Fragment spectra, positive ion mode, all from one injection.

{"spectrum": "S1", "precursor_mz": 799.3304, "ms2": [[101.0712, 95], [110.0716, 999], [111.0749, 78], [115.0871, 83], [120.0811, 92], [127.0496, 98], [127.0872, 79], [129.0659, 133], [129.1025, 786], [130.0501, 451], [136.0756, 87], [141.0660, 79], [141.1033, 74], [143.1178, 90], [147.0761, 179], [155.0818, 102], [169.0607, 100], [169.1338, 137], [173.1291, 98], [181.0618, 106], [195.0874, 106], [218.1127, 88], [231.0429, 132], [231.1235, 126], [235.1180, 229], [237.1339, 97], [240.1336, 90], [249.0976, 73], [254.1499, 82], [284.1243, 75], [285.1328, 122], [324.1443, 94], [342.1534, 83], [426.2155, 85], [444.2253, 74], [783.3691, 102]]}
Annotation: Fragments with one fitting formula: 169.1338 C9H17N2O+, 147.0761 C5H11N2O3+, 130.0501 C5H8NO3+, 129.1025 C6H13N2O+, 129.0659 C5H9N2O2+. No confident formula. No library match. The spectrum may be mixed. tR 9.7 min. Collision energy 15.

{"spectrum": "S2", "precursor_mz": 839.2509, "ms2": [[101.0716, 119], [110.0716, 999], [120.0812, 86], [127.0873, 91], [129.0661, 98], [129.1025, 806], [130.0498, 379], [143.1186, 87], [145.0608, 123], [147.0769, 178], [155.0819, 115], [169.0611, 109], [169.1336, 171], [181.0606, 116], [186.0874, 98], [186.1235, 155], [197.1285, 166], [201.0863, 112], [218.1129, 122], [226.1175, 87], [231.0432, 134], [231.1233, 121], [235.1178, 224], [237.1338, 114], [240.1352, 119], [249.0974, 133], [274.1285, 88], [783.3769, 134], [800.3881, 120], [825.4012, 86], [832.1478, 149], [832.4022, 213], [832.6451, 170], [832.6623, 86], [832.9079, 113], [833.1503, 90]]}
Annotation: Fragments with one fitting formula: 147.0769 C5H11N2O3+, 145.0608 C5H9N2O3+, 130.0498 C5H8NO3+, 129.1025 C6H13N2O+, 101.0716 C4H9N2O+. No confident formula. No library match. The spectrum may be mixed. tR 9.7 min. Collision energy 15.

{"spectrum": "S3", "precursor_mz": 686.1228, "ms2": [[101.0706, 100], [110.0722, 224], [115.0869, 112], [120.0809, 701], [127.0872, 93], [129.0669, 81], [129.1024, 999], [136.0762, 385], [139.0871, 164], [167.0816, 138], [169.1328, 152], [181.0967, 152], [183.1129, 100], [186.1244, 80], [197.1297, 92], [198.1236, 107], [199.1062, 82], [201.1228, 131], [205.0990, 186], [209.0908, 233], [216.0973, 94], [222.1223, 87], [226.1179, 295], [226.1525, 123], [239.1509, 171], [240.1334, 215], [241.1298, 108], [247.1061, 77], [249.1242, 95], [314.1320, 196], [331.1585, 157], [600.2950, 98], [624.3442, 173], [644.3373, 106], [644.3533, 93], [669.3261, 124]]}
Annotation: Fragments with one fitting formula: 139.0871 C7H11N2O+, 136.0762 C8H10NO+, 129.1024 C6H13N2O+, 120.0809 C8H10N+, 115.0869 C5H11N2O+. Often a marker: 136.0762 (tyrosine immonium), 120.0809 (phenylalanine immonium); isomers are possible. No confident formula. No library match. The spectrum may be mixed. tR 10.0 min. Collision energy 15.

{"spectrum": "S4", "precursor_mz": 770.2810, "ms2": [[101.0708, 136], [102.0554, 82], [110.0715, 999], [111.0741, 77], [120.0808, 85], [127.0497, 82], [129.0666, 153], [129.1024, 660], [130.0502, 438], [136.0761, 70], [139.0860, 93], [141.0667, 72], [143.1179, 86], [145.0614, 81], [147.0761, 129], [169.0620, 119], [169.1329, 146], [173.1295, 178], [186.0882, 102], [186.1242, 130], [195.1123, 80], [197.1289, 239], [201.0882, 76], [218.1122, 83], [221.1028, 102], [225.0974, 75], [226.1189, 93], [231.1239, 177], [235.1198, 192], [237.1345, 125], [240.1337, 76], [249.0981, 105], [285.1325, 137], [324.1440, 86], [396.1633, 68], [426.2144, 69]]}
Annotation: Fragments with one fitting formula: 147.0761 C5H11N2O3+, 130.0502 C5H8NO3+, 129.1024 C6H13N2O+, 110.0715 C5H8N3+, 101.0708 C4H9N2O+. Often a marker: 110.0715 (histidine immonium); isomers are possible. No confident formula. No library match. The spectrum may be mixed. tR 9.8 min. Collision energy 15.

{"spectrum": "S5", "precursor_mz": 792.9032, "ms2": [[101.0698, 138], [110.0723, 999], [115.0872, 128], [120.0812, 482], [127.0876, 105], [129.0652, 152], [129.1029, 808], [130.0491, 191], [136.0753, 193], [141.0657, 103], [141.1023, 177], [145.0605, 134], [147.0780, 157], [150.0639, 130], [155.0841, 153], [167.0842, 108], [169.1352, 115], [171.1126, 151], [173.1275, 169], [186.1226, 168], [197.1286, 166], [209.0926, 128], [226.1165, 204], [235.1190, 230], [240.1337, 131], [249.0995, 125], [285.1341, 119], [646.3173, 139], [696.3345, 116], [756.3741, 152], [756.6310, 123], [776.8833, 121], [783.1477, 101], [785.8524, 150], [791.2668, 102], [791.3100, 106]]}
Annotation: Fragments with one fitting formula: 145.0605 C5H9N2O3+, 141.0657 C6H9N2O2+, 129.1029 C6H13N2O+, 120.0812 C8H10N+, 115.0872 C5H11N2O+. Often a marker: 120.0812 (phenylalanine immonium); isomers are possible. No confident formula. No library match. The spectrum may be mixed. tR 9.9 min. Collision energy 15.

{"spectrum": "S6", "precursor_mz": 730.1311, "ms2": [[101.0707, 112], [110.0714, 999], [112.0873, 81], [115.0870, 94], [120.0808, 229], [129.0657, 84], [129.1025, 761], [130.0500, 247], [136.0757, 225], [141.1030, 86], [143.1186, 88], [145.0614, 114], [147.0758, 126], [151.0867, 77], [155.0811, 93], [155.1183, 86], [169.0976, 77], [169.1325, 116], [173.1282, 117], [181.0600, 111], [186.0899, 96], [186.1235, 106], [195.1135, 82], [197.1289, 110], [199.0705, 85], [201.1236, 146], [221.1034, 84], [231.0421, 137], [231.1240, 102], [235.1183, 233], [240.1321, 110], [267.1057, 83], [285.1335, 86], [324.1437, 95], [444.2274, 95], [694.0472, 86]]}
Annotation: Fragments with one fitting formula: 145.0614 C5H9N2O3+, 130.0500 C5H8NO3+, 129.1025 C6H13N2O+, 120.0808 C8H10N+, 110.0714 C5H8N3+. Often a marker: 120.0808 (phenylalanine immonium), 110.0714 (histidine immonium); isomers are possible. No confident formula. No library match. The spectrum may be mixed. tR 9.8 min. Collision energy 15.

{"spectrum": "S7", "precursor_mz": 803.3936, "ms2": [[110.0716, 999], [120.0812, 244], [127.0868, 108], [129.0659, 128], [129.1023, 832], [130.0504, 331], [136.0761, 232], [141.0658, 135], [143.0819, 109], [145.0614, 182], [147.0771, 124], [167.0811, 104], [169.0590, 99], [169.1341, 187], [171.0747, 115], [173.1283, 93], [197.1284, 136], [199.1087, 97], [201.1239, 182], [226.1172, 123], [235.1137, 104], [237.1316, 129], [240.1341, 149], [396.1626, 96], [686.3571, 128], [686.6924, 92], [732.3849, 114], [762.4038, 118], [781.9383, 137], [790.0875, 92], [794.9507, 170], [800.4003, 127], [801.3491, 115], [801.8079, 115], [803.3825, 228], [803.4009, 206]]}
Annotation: Fragments with one fitting formula: 169.1341 C9H17N2O+, 145.0614 C5H9N2O3+, 136.0761 C8H10NO+, 130.0504 C5H8NO3+, 120.0812 C8H10N+. Often a marker: 136.0761 (tyrosine immonium), 120.0812 (phenylalanine immonium); isomers are possible. No confident formula. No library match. The spectrum may be mixed. tR 9.8 min. Collision energy 15.

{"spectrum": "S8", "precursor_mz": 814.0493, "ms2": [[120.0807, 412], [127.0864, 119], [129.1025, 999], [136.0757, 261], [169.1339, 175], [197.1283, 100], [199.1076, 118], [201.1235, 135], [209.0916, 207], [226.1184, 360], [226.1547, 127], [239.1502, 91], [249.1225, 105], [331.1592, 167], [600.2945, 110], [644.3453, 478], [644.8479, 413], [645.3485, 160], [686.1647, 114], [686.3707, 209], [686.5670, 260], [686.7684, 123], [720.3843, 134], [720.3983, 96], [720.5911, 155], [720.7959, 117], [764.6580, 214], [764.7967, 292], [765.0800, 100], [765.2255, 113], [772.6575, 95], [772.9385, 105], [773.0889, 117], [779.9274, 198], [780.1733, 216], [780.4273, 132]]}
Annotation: Fragments with one fitting formula: 169.1339 C9H17N2O+, 129.1025 C6H13N2O+, 120.0807 C8H10N+. Often a marker: 120.0807 (phenylalanine immonium); isomers are possible. No confident formula. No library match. The spectrum may be mixed. tR 10.0 min. Collision energy 15.

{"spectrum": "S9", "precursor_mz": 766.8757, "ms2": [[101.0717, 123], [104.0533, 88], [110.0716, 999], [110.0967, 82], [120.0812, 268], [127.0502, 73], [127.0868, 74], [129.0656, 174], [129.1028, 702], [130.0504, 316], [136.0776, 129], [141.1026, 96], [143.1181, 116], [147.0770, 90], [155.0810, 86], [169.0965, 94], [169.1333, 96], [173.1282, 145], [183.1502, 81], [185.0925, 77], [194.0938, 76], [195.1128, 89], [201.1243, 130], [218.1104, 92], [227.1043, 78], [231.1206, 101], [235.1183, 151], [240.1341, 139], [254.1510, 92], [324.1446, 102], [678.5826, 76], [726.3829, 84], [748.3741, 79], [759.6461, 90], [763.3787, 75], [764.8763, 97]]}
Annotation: Fragments with one fitting formula: 130.0504 C5H8NO3+, 129.1028 C6H13N2O+, 129.0656 C5H9N2O2+, 120.0812 C8H10N+, 101.0717 C4H9N2O+. Often a marker: 120.0812 (phenylalanine immonium); isomers are possible. No confident formula. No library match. The spectrum may be mixed. tR 9.9 min. Collision energy 15.

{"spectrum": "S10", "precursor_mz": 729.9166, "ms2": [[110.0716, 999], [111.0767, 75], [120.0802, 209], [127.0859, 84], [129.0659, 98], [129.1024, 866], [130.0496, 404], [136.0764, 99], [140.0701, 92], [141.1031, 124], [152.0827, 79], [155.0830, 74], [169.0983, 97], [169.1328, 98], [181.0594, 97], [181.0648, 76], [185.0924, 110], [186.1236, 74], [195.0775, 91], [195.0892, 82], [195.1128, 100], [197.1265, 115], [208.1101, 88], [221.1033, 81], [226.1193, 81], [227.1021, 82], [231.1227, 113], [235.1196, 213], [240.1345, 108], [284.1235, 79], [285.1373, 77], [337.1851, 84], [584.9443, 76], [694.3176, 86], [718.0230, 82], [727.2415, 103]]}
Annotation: Fragments with one fitting formula: 141.1031 C7H13N2O+, 136.0764 C8H10NO+, 130.0496 C5H8NO3+, 129.1024 C6H13N2O+, 120.0802 C8H10N+. Often a marker: 120.0802 (phenylalanine immonium); isomers are possible. No confident formula. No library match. The spectrum may be mixed. tR 9.9 min. Collision energy 15.

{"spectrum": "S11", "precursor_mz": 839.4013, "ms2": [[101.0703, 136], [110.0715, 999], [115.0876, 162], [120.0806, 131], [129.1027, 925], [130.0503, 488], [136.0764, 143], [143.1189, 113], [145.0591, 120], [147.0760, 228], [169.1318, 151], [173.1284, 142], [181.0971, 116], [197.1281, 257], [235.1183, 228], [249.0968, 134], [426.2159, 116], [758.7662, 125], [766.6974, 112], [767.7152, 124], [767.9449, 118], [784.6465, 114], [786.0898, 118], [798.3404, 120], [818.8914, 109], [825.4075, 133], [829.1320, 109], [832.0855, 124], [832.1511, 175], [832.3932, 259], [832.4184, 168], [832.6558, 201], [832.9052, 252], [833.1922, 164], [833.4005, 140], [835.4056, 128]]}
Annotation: Fragments with one fitting formula: 147.0760 C5H11N2O3+, 130.0503 C5H8NO3+, 129.1027 C6H13N2O+, 115.0876 C5H11N2O+, 110.0715 C5H8N3+. Often a marker: 110.0715 (histidine immonium); isomers are possible. No confident formula. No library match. The spectrum may be mixed. tR 9.9 min. Collision energy 15.

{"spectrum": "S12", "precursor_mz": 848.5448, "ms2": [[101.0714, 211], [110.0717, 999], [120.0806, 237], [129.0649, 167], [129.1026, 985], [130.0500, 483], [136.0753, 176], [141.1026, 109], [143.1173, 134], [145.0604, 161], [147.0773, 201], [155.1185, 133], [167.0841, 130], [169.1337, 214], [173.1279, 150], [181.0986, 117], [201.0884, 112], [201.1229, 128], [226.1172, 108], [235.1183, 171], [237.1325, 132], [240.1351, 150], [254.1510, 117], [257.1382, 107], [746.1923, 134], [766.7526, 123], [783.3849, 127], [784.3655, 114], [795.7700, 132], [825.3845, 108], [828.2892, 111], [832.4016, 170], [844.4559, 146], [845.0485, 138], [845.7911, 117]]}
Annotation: Fragments with one fitting formula: 145.0604 C5H9N2O3+, 130.0500 C5H8NO3+, 129.1026 C6H13N2O+, 120.0806 C8H10N+, 101.0714 C4H9N2O+. Often a marker: 120.0806 (phenylalanine immonium); isomers are possible. No confident formula. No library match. The spectrum may be mixed. tR 9.9 min. Collision energy 15.

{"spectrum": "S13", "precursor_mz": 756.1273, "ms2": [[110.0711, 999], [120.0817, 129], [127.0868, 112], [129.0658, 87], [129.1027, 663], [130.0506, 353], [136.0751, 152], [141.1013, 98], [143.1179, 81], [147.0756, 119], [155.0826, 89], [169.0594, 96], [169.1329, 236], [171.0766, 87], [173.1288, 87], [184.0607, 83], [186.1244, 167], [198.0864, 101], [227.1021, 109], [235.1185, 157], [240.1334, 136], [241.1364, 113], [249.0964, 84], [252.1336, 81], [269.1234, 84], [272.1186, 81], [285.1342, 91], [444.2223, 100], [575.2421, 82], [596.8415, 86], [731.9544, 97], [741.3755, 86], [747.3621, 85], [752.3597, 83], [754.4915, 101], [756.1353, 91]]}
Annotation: Fragments with one fitting formula: 130.0506 C5H8NO3+, 129.1027 C6H13N2O+, 127.0868 C6H11N2O+, 120.0817 C8H10N+, 110.0711 C5H8N3+. Often a marker: 110.0711 (histidine immonium); isomers are possible. No confident formula. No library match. The spectrum may be mixed. tR 9.8 min. Collision energy 15.

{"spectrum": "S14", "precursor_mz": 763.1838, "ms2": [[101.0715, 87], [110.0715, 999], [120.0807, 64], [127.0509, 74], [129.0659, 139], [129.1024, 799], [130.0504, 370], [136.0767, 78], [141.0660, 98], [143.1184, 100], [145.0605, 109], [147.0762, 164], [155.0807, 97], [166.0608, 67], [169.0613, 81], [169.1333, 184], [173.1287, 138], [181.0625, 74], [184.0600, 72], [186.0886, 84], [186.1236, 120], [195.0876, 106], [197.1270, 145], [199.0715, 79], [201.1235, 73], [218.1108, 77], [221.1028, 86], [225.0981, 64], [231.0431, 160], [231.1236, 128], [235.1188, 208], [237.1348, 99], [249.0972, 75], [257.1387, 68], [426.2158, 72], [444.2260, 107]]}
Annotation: Fragments with one fitting formula: 147.0762 C5H11N2O3+, 130.0504 C5H8NO3+, 129.1024 C6H13N2O+, 129.0659 C5H9N2O2+, 110.0715 C5H8N3+. Often a marker: 110.0715 (histidine immonium); isomers are possible. No confident formula. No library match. The spectrum may be mixed. tR 9.8 min. Collision energy 15.

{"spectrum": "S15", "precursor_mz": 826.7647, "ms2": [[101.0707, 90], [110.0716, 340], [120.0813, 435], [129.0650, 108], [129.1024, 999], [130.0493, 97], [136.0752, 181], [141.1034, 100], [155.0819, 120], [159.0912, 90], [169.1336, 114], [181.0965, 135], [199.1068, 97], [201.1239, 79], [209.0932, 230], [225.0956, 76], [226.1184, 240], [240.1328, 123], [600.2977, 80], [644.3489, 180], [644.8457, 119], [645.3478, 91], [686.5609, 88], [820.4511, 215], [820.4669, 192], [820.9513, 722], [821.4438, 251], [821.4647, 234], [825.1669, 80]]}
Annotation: Fragments with one fitting formula: 159.0912 C10H11N2+, 155.0819 C7H11N2O2+, 130.0493 C5H8NO3+, 129.1024 C6H13N2O+, 120.0813 C8H10N+. Often a marker: 120.0813 (phenylalanine immonium); isomers are possible. No confident formula. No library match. The spectrum may be mixed. tR 10.0 min. Collision energy 15.

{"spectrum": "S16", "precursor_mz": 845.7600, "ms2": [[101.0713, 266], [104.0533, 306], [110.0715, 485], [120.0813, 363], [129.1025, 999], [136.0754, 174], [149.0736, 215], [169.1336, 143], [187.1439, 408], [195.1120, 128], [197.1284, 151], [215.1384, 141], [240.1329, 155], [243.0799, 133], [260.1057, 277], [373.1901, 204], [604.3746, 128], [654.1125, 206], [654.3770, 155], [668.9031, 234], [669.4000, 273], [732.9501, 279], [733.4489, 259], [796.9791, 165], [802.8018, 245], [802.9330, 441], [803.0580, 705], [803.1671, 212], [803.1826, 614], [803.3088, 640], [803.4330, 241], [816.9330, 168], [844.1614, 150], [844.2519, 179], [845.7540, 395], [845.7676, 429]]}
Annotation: Fragments with one fitting formula: 129.1025 C6H13N2O+, 120.0813 C8H10N+, 110.0715 C5H8N3+, 101.0713 C4H9N2O+. Often a marker: 120.0813 (phenylalanine immonium), 110.0715 (histidine immonium); isomers are possible. No confident formula. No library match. The spectrum may be mixed. tR 10.0 min. Collision energy 15.

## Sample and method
MS platform: Waters SYNAPT G2-S
